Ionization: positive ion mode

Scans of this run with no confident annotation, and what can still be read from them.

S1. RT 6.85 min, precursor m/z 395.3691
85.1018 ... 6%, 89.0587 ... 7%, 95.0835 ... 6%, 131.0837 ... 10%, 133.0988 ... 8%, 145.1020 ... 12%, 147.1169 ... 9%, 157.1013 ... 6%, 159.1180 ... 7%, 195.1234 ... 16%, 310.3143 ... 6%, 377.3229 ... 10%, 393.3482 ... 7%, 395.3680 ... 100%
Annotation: Ion formula C29H47+; adduct and structure open. A better scan would help confirm this.

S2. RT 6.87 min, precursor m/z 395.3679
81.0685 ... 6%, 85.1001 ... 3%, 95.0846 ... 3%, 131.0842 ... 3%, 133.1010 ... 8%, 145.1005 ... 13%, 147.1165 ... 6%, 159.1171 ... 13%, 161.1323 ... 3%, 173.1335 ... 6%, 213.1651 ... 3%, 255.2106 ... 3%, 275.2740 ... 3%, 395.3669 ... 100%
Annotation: Best ion formula, uncertain: C29H47+. Likely class: Steroids and steroid derivatives. (p = 0.88).
Peak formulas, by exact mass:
- 85.1001 C6H13+
- 95.0846 C7H11+
- 133.1010 C10H13+
- 145.1005 C11H13+
- 147.1165 C11H15+
- 159.1171 C12H15+
- 161.1323 C12H17+
- 255.2106 C19H27+ (loss of C10H20)
- 275.2740 C20H35+ (loss of C9H12)
- 395.3669 C29H47+ precursor
Ranked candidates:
- Ikshusterol, CCC(CCC(C)C1CCC2C3C(O)C=C4CC(O)CCC4(C)C3CCC12C)C(C)C as [M+H-2H2O]+, p=0.19
- Stigmast-4-ene-3,6-diol, CCC(CCC(C)C1CCC2C3CC(O)C4=CC(O)CCC4(C)C3CCC12C)C(C)C as [M+H-2H2O]+, p=0.04
- CCC(CCC(C)C1CCC2C3C=CC4=CC=CCC4(C)C3CCC12C)C(C)C as [M+H]+, p=0.04
- something else, p=0.73

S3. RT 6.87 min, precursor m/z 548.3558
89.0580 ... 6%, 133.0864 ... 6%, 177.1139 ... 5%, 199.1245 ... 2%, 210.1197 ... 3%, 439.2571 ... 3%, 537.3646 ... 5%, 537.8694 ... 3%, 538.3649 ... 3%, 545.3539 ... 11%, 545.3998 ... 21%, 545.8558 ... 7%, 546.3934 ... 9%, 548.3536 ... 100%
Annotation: By mass alone: 133.0864 C6H13O3+. Commonly read as 133.0864 (polyethylene glycol unit), though other structures fit.

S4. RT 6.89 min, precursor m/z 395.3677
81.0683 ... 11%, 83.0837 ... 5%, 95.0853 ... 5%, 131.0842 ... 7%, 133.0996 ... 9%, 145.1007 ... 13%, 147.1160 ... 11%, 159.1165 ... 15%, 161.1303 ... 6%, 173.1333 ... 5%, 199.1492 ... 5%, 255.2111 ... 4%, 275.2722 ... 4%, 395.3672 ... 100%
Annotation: Ion formula C29H47+; adduct and structure open. A better scan would help confirm this.

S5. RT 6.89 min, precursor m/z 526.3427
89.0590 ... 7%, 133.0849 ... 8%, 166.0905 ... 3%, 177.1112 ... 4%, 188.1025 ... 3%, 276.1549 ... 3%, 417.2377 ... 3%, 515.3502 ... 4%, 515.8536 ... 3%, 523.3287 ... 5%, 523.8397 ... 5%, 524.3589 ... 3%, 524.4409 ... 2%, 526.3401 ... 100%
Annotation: By mass alone: 89.0590 C4H9O2+. Commonly read as 89.0590 (polyethylene glycol unit), though other structures fit.

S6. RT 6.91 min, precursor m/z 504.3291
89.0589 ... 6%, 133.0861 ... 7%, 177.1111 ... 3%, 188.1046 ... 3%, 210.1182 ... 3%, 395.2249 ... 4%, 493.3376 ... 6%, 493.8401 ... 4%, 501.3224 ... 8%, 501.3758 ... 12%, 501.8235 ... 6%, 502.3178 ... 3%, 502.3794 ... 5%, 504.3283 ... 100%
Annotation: By mass alone: 133.0861 C6H13O3+, 89.0589 C4H9O2+. Commonly read as 133.0861 (polyethylene glycol unit), 89.0589 (polyethylene glycol unit), though other structures fit.

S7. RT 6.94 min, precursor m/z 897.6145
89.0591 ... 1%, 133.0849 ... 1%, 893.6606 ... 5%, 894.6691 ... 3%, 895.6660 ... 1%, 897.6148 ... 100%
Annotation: Best ion formula, uncertain: C44H90NaO16+. Another ion of the same compound would help confirm this.

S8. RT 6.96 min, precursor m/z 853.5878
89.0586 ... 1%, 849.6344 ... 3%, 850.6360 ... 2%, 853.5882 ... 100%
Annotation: Best ion formula, uncertain: C42H86NaO15+. Another ion of the same compound would help confirm this.
